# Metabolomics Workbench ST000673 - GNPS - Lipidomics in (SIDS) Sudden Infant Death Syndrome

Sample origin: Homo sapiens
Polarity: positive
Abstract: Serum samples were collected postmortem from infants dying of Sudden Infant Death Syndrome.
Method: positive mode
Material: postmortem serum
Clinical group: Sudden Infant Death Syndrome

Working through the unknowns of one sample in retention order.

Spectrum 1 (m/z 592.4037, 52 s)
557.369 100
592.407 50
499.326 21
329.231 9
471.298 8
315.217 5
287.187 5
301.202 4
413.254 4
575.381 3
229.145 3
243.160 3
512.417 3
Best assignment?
Losses from the precursor: H2O + NH3 to 557.369. No confident formula. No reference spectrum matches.

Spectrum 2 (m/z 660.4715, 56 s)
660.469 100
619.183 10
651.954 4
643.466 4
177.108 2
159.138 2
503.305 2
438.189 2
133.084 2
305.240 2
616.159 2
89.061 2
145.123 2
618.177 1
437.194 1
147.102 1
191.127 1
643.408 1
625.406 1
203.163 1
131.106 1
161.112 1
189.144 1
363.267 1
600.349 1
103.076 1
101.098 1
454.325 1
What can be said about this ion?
Low-mass fragments fit 147.102 C7H15O3+, 145.123 C8H17O2+. No confident formula. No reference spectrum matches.

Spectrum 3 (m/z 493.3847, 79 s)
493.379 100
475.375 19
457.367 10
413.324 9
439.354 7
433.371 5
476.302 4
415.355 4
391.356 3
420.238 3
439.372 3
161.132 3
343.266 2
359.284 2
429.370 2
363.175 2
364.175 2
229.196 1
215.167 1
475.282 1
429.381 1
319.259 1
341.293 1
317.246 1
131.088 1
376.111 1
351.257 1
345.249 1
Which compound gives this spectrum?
Losses from the precursor: H2O to 475.375, 3 H2O to 439.354, CH2O2 + H2O to 429.370. Low-mass fragments fit 161.132 C12H17+. Ranked ion formulas (unconfirmed): C28H54NaO5+ (score 0.22, explains 56%). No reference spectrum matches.

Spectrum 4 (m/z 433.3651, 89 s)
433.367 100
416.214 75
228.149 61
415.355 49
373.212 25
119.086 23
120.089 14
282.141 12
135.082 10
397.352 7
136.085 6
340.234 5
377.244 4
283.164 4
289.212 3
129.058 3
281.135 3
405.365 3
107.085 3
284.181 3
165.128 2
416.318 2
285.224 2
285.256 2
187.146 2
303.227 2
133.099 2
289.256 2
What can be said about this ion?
Losses from the precursor: H2O to 415.355. Low-mass fragments fit 119.086 C9H11+. No confident formula. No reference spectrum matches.

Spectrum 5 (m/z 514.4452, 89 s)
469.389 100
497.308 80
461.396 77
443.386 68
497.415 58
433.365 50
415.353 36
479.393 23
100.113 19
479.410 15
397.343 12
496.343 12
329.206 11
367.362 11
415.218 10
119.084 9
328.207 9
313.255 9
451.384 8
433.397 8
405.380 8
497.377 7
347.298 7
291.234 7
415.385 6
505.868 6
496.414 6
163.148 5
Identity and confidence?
Losses from the precursor: H2O + NH3 to 479.410, C2H7N to 469.389. Low-mass fragments fit 163.148 C12H19+. No confident formula. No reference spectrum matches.

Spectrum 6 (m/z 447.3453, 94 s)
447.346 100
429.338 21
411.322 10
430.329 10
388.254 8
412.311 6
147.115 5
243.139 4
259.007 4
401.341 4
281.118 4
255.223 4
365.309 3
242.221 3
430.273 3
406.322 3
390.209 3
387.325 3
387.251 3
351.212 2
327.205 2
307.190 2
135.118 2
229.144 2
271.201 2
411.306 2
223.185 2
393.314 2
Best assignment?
Composition C28H47O4+; not identified further.

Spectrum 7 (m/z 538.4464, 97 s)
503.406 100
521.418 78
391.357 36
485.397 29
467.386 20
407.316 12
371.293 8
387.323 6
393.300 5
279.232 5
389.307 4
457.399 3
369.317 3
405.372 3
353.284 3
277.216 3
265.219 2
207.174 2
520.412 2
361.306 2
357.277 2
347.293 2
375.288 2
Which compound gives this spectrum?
Ion C32H60NO5+, likely [M+NH4]+ of C32H56O5; structure open.
Peaks: 279.232 C18H31O2+; 391.357 C26H47O2+; 393.300 C24H41O4+; 407.316 C25H43O4+; 485.397 C32H53O3+ (2 H2O + NH3 lost); 521.418 C32H57O5+ (NH3 lost)

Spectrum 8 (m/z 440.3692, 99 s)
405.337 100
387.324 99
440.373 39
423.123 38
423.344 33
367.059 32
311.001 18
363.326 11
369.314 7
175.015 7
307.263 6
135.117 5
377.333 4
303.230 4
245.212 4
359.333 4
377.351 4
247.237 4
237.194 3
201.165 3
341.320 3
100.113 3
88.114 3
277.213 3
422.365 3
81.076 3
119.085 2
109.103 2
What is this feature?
Losses from the precursor: NH3 to 423.344. Low-mass fragments fit 135.117 C10H15+. No confident formula. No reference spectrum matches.

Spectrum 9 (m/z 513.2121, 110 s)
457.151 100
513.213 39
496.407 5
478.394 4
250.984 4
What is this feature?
Losses from the precursor: C4H8 to 457.151. Ranked ion formulas (unconfirmed): C28H33O9+ (score 0.35, explains 57%). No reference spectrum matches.

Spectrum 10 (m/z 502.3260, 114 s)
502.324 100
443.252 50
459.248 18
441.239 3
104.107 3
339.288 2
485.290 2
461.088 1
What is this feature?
Losses from the precursor: C3H9N to 443.252. Low-mass fragments fit 104.107 C5H14NO+. No confident formula. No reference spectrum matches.

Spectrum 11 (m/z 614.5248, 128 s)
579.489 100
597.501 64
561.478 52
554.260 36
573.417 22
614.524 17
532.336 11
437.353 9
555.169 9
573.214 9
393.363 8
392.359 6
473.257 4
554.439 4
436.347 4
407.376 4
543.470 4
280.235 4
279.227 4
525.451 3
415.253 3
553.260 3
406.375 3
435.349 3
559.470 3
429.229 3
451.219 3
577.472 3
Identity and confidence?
Tentative composition C36H70NO6+. What was isolated is the M+2 isotope of that ion.

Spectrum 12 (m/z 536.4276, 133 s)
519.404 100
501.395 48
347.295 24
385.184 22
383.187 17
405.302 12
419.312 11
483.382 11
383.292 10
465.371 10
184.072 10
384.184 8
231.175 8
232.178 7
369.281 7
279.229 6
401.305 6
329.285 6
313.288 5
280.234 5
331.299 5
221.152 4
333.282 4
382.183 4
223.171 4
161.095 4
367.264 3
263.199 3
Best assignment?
Losses from the precursor: NH3 to 519.404. Ranked ion formulas (unconfirmed): C32H58NO5+ (score 0.52, explains 58%). Top candidate: [M+NH4]+ of C32H54O5. Assuming C32H58NO5+: fragment formulas: 519.404 C32H55O5+, 501.395 C32H53O4+, 483.382 C32H51O3+, 465.371 C32H49O2+, 405.302 C25H41O4+, 347.295 C23H39O2+, 331.299 C23H39O+, 329.285 C23H37O+, 313.288 C23H37+, 231.175 C16H23O+, 223.171 C14H23O2+. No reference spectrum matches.

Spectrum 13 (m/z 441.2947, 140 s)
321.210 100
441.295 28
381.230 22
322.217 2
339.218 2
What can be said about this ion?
Tentative composition C26H42NaO4+. This ion alone may not settle the call. Some main peaks are unassigned, so the spectrum may be mixed.

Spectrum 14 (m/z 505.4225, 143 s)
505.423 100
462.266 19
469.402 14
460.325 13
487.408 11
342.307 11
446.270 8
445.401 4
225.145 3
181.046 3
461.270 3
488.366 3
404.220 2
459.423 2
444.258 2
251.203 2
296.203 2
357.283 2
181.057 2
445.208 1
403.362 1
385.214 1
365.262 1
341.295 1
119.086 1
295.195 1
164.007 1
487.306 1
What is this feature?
Losses from the precursor: 2 H2O to 469.402. Low-mass fragments fit 119.086 C9H11+. No confident formula. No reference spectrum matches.

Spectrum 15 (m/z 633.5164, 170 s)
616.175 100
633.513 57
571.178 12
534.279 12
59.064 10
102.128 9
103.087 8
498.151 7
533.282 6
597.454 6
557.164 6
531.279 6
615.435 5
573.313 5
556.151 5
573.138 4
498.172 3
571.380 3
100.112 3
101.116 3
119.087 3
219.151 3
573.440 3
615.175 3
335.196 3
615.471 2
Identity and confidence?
Low-mass fragments fit 103.087 C4H11N2O+, 102.128 C6H16N+. No confident formula. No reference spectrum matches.
